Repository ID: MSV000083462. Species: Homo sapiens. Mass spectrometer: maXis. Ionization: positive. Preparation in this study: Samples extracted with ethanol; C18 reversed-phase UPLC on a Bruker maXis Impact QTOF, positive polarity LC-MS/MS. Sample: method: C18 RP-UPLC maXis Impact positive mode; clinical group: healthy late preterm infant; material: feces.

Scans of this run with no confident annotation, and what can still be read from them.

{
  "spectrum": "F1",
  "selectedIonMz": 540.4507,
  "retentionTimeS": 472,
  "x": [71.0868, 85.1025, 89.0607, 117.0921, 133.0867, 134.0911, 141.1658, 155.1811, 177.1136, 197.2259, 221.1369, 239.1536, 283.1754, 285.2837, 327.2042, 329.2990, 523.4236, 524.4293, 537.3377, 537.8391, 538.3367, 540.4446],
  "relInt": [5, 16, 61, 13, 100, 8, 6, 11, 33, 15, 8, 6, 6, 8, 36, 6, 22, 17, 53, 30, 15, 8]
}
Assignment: Likely formula C28H58O8 ([M+NH4]+, ion C28H62NO8+). (p = 0.74).
Ranked candidates for C28H58O8 [M+NH4]+: CCCCCCCCCCCCCCOCCOCCOCCOCCOCCOCCOCCO: 39%; CCCCCCCCOCCOCCOCCOCCOCCOCCOCCOCCCCCC: 14%; CCCCCCCOCCOCCOCCOCCOCCOCCOCCOCCCCCCC: 4%; something else: 43%
Peak formulas, by exact mass: 540.4446 = precursor; 523.4236 = C28H59O8+ loss of NH3; 327.2042 = C14H31O8+; 283.1754 = C12H27O7+; 197.2259 = C14H29+; 117.0921 = C6H13O2+; 85.1025 = C6H13+; 71.0868 = C5H11+

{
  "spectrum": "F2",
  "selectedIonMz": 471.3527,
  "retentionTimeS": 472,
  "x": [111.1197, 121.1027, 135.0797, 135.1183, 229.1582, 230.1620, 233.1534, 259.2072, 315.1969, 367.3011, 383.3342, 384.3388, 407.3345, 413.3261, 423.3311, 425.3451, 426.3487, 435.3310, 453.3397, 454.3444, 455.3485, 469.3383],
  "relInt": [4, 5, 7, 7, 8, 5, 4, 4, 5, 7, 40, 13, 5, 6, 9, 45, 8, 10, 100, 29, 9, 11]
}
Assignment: Best ion formula, uncertain: C29H47N2O3+. This scan alone may not settle the call.

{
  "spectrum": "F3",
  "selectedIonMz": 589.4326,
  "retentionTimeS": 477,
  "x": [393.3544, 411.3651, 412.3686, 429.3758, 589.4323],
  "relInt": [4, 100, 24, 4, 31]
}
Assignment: Best ion formula, uncertain: C30H62NaO9+. Another ion of the same compound would help confirm this.

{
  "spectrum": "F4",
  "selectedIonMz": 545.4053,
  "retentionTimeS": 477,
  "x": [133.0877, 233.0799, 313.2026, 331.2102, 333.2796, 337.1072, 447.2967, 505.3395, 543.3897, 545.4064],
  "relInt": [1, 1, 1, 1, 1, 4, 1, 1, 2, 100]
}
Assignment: Best ion formula, uncertain: C28H58NaO8+. Another ion of the same compound would help confirm this.

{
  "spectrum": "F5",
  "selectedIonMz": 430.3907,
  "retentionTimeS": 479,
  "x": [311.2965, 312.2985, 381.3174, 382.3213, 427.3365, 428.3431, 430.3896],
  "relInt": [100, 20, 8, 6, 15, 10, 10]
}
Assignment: [M]+ of C25H52NO4; a weak lead is bis(2-hydroxyethyl)-methyl-(2-octadecanoyloxyethyl)azanium, CCCCCCCCCCCCCCCCCC(=O)OCC[N+](C)(CCO)CCO or something close to it. This scan alone may not settle the call. (p = 0.55).
Ranked candidates: bis(2-hydroxyethyl)-methyl-(2-octadecanoyloxyethyl)azanium, CCCCCCCCCCCCCCCCCC(=O)OCC[N+](C)(CCO)CCO as [M]+: 55%; 2-(2-prop-2-enoxyethoxy)ethyl octadecanoate, C=CCOCCOCCOC(=O)CCCCCCCCCCCCCCCCC as [M+NH4]+: 3%; 2-[2-[2-(methylamino)ethoxy]ethoxy]ethyl octadecanoate, CCCCCCCCCCCCCCCCCC(=O)OCCOCCOCCNC as [M+H]+: 3%; something else: 39%
Peak formulas, by exact mass: 430.3896 = precursor; 311.2965 = C20H39O2+ loss of C5H13NO2

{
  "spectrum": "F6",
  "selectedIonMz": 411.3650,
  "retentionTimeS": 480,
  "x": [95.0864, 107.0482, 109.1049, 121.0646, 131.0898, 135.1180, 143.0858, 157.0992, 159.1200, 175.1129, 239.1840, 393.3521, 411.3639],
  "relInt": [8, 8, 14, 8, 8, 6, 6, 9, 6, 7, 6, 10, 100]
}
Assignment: Best ion formula, uncertain: C29H47O+. This scan alone may not settle the call. (p = 0.71).
Ranked candidates for C29H46O [M+H]+: CCC(C=CC(C)C1CCC2C3CC(=O)C4CC=CCC4(C)C3CCC12C)C(C)C: 6%; CCC(C=CC(C)C1CCC2C3CC(=O)C45CC4CCC5(C)C3CCC12C)C(C)C: 6%; 7-dehydroporiferasterol, CCC(C=CC(C)C1CCC2C3=CC=C4CC(O)CCC4(C)C3CCC21C)C(C)C: 6%; Stigmasta-4,6-dien-3-one, CCC(CCC(C)C1CCC2C3C=CC4=CC(=O)CCC4(C)C3CCC12C)C(C)C: 3%; something else: 79%
Peak formulas, by exact mass: 411.3639 = precursor; 393.3521 = C29H45+ loss of H2O; 175.1129 = C12H15O+; 157.0992 = C12H13+; 143.0858 = C11H11+; 135.1180 = C10H15+; 121.0646 = C8H9O+; 107.0482 = C7H7O+; 95.0864 = C7H11+

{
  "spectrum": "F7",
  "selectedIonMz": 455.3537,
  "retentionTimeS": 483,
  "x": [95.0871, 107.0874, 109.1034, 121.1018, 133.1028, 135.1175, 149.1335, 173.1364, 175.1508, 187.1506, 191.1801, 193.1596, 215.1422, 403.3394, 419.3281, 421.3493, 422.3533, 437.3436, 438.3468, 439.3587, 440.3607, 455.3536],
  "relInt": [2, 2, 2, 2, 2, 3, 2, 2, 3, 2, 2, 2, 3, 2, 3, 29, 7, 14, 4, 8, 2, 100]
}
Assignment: Ion formula C30H47O3+; adduct and structure open. This scan alone may not settle the call.

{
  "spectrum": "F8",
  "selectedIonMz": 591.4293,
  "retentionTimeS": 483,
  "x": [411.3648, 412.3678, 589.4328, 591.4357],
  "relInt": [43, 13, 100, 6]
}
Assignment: Best ion formula, uncertain: C35H59O7+. This scan alone may not settle the call. Much of the strong signal is not assigned to this ion.

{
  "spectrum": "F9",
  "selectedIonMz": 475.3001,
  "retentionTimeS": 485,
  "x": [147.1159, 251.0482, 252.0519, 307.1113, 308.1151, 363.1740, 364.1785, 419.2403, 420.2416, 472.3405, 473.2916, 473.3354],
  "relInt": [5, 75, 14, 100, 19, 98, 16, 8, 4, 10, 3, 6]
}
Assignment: Likely formula C28H43O4P ([M+H]+, ion C28H44O4P+). Class: Organic phosphoric acids and derivatives. (p = 0.89).
Ranked candidates for C28H43O4P [M+H]+: bis(2,4-ditert-butylphenyl) hydrogen phosphate, CC(C)(C)c1ccc(OP(=O)(O)Oc2ccc(C(C)(C)C)cc2C(C)(C)C)c(C(C)(C)C)c1: 30%; bis(2,6-ditert-butylphenyl) hydrogen phosphate, CC(C)(C)c1cccc(C(C)(C)C)c1OP(=O)(O)Oc1c(C(C)(C)C)cccc1C(C)(C)C: 7%; CC(C)(C)CC(C)(C)c1ccc(OP(=O)(O)Oc2ccc(C(C)(C)CC(C)(C)C)cc2)cc1: 4%; bis(3,5-ditert-butylphenyl) hydrogen phosphate, CC(C)(C)c1cc(OP(=O)(O)Oc2cc(C(C)(C)C)cc(C(C)(C)C)c2)cc(C(C)(C)C)c1: 3%; something else: 56%
Peak formulas, by exact mass: 363.1740 = C20H28O4P+ loss of C8H16; 307.1113 = C16H20O4P+ loss of C12H24; 147.1159 = C11H15+

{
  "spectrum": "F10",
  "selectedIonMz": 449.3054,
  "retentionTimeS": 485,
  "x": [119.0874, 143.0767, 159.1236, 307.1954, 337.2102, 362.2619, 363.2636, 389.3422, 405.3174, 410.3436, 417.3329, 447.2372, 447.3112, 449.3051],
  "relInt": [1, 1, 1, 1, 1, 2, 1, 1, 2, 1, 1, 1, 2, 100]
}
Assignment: Best ion formula, uncertain: C28H42NaO3+. Another ion of the same compound would help confirm this.

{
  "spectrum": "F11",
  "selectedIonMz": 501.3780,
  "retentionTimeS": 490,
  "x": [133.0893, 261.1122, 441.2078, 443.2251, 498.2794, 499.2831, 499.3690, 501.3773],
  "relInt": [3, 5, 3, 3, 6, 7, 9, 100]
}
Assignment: Best ion formula, uncertain: C26H54NaO7+. Another ion of the same compound would help confirm this.

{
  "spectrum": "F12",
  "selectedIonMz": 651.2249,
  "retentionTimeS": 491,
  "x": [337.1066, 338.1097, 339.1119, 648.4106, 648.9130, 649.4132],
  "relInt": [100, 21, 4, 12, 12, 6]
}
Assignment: Best ion formula, uncertain: C36H36NaO10+. This scan alone may not settle the call. (p = 0.75)

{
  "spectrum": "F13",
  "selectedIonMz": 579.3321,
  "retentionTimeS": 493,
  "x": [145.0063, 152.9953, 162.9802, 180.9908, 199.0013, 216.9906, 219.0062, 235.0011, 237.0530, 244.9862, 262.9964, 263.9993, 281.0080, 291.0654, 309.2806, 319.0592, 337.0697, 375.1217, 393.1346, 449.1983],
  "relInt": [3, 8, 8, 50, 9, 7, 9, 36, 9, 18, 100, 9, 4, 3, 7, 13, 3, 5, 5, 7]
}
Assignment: Best ion formula, uncertain: C28H52O10P+. This scan alone may not settle the call.

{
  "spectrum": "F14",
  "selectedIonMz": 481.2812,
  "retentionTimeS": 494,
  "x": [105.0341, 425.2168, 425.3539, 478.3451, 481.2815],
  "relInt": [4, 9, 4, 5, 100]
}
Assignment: Best ion formula, uncertain: C32H37N2O2+. This scan alone may not settle the call. (p = 0.71).
Ranked candidates for C32H36N2O2 [M+H]+: 4-[4-(4-butoxyanilino)phenyl]-N-(4-butoxyphenyl)aniline, CCCCOc1ccc(Nc2ccc(-c3ccc(Nc4ccc(OCCCC)cc4)cc3)cc2)cc1: 6%; CCCCn1c2cc3c(=O)c4c(C)cc(C)cc4n(CCCC)c3cc2c(=O)c2c(C)cc(C)cc21: 5%; 2,5,9-tributyl-12H-quinolino[2,3-b]acridine-7,14-dione, CCCCc1ccc2[nH]c3cc4c(=O)c5cc(CCCC)ccc5n(CCCC)c4cc3c(=O)c2c1: 3%; something else: 86%
Peak formulas, by exact mass: 481.2815 = precursor; 425.2168 = C28H29N2O2+ loss of C4H8; 105.0341 = C7H5O+

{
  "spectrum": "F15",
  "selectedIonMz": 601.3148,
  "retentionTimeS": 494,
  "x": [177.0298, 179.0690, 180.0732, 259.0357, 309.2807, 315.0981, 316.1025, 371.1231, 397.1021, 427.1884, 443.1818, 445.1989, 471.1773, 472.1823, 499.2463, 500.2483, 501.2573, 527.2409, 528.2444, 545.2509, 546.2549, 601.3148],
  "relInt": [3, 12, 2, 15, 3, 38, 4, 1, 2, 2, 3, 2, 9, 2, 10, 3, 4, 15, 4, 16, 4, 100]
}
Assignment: Best ion formula, uncertain: C28H51NaO10P+. This scan alone may not settle the call. (p = 0.73).
Peak formulas, by exact mass: 601.3148 = precursor; 545.2509 = C24H43NaO10P+ loss of C4H8; 527.2409 = C24H41NaO9P+ loss of C4H10O; 471.1773 = C20H33NaO9P+ loss of C8H18O; 443.1818 = C19H33NaO8P+ loss of C9H18O2; 309.2807 = C20H37O2+

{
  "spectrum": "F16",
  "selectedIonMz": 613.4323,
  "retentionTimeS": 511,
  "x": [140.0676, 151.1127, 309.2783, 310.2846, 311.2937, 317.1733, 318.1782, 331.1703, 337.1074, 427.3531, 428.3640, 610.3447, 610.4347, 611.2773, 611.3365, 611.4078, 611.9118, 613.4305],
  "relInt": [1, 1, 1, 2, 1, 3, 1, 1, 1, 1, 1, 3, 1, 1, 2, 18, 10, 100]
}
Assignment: Best ion formula, uncertain: C32H62NaO9+. Another ion of the same compound would help confirm this.

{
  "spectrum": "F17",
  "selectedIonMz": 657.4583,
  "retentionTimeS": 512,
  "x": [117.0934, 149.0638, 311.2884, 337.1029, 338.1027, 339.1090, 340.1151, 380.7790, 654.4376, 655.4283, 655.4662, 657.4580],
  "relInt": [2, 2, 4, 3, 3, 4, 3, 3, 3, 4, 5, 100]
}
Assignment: Best ion formula, uncertain: C34H66NaO10+. This scan alone may not settle the call.

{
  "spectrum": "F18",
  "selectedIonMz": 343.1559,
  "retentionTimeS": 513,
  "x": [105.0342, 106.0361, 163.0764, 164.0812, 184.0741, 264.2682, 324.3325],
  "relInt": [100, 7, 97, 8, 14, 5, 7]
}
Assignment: [M+H]+ of C20H22O5; best candidate, uncertain: Di(propylene glycol) dibenzoate, CC(COCC(C)OC(=O)c1ccccc1)OC(=O)c1ccccc1. Class: Benzene and substituted derivatives. (p = 0.60).
Ranked candidates for C20H22O5 [M+H]+: Di(propylene glycol) dibenzoate, CC(COCC(C)OC(=O)c1ccccc1)OC(=O)c1ccccc1: 60%; 2-(2-benzoyloxypropoxy)propyl benzoate, CC(COC(=O)c1ccccc1)OCC(C)OC(=O)c1ccccc1: 11%; 3-(3-benzoyloxypropoxy)propyl benzoate, O=C(OCCCOCCCOC(=O)c1ccccc1)c1ccccc1: 10%; 2-(1-benzoyloxypropan-2-yloxy)propyl benzoate, CC(COC(=O)c1ccccc1)OC(C)COC(=O)c1ccccc1: 9%; something else: 10%
Peak formulas, by exact mass: 163.0764 = C10H11O2+ loss of C10H12O3; 105.0342 = C7H5O+

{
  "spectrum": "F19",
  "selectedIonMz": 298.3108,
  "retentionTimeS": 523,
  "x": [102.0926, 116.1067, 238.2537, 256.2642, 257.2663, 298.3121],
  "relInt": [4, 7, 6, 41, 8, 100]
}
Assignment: [M+H]+ of C19H39NO; a weak lead is 3-methylbutan-1-amine tetradecanoyl chloride, CCCCCCCCCCCCCC(=O)NCCC(C)C or something close to it. This scan alone may not settle the call. (p = 0.56).
Peak formulas, by exact mass: 298.3121 = precursor; 256.2642 = C16H34NO+ loss of C3H6; 238.2537 = C16H32N+ loss of C3H8O; 116.1067 = C6H14NO+ loss of C13H26; 102.0926 = C5H12NO+ loss of C14H28

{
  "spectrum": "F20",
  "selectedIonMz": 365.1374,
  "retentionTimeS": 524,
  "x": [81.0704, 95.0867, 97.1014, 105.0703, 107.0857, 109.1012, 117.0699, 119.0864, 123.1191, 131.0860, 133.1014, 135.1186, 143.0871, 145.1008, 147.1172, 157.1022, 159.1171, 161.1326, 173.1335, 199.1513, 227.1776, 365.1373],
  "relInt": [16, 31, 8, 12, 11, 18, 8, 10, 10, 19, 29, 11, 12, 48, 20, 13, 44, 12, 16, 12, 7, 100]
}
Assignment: Best ion formula, uncertain: C22H21O5+. (p = 0.64).
Peak formulas, by exact mass: 365.1373 = precursor; 159.1171 = C12H15+; 157.1022 = C12H13+; 147.1172 = C11H15+; 145.1008 = C11H13+; 143.0871 = C11H11+; 133.1014 = C10H13+; 131.0860 = C10H11+; 119.0864 = C9H11+; 117.0699 = C9H9+; 109.1012 = C8H13+; 107.0857 = C8H11+; 105.0703 = C8H9+; 97.1014 = C7H13+; 95.0867 = C7H11+; 81.0704 = C6H9+

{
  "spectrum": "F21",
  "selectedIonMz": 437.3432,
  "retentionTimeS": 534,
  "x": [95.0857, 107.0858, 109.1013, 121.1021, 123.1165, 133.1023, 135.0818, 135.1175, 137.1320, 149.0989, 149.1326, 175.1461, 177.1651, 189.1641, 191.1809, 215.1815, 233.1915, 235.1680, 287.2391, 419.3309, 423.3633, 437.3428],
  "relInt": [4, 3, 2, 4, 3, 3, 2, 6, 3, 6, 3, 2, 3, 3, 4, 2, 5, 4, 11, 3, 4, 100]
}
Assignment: Best ion formula, uncertain: C30H45O2+. Class: Prenol lipids. This scan alone may not settle the call. (p = 0.87).
Ranked candidates for C30H44O2 [M+H]+: CC1CCC2(C)CCC3(C)C(=CC(=O)C4C5(C)C=CC(=O)C(C)(C)C5CCC43C)C2C1C (in silico): 8%; CC1(C)CCC2(C)CCC3(C)C(=CC(=O)C4C5(C)C=CC(=O)C(C)(C)C5CCC43C)C2C1 (in silico): 6%; something else: 86%
Peak formulas, by exact mass: 437.3428 = precursor; 419.3309 = C30H43O+ loss of H2O; 287.2391 = C20H31O+ loss of C10H14O; 235.1680 = C15H23O2+; 233.1915 = C16H25O+; 215.1815 = C16H23+; 191.1809 = C14H23+; 189.1641 = C14H21+; 177.1651 = C13H21+; 175.1461 = C13H19+; 149.1326 = C11H17+; 137.1320 = C10H17+; 135.1175 = C10H15+; 135.0818 = C9H11O+; 133.1023 = C10H13+; 123.1165 = C9H15+; 121.1021 = C9H13+; 109.1013 = C8H13+; 107.0858 = C8H11+; 95.0857 = C7H11+

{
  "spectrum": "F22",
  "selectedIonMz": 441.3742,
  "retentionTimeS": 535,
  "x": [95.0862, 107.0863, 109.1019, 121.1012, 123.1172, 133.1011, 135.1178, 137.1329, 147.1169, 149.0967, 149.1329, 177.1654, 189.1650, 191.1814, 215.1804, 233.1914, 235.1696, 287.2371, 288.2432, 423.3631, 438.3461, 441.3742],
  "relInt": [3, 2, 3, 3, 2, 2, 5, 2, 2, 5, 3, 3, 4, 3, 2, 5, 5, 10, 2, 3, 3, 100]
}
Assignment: Best ion formula, uncertain: C30H49O2+. This scan alone may not settle the call. (p = 0.79).
Ranked candidates for C30H48O2 [M+H]+: 11-oxo-alpha-amyrin, CC1CCC2(C)CCC3(C)C(=CC(=O)C4C5(C)CCC(O)C(C)(C)C5CCC43C)C2C1C: 11%; 11-oxo-beta-amyrin, CC1(C)CCC2(C)CCC3(C)C(=CC(=O)C4C5(C)CCC(O)C(C)(C)C5CCC43C)C2C1: 9%; something else: 80%
Peak formulas, by exact mass: 441.3742 = precursor; 423.3631 = C30H47O+ loss of H2O; 287.2371 = C20H31O+ loss of C10H18O; 235.1696 = C15H23O2+; 233.1914 = C16H25O+; 215.1804 = C16H23+; 189.1650 = C14H21+; 177.1654 = C13H21+; 149.1329 = C11H17+; 149.0967 = C10H13O+; 147.1169 = C11H15+; 137.1329 = C10H17+; 135.1178 = C10H15+; 133.1011 = C10H13+; 123.1172 = C9H15+; 121.1012 = C9H13+; 109.1019 = C8H13+; 107.0863 = C8H11+; 95.0862 = C7H11+
